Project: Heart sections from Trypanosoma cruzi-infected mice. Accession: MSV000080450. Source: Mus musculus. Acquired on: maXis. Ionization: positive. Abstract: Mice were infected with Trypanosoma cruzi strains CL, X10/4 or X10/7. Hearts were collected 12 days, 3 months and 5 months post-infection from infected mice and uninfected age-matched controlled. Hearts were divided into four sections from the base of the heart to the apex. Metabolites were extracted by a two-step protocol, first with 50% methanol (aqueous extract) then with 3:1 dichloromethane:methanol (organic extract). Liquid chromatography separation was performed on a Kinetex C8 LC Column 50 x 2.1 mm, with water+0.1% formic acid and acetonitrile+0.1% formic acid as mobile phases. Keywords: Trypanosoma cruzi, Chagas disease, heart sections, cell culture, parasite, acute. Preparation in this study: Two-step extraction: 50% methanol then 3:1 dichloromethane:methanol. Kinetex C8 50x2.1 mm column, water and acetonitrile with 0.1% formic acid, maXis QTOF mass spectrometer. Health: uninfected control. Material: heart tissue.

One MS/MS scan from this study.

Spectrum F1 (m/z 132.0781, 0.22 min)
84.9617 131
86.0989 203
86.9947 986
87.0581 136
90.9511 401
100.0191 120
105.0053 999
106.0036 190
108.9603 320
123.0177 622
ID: Composition C4H10N3O2+; not identified further. A better scan would help confirm this. Some main peaks are unassigned, so the spectrum may be mixed.
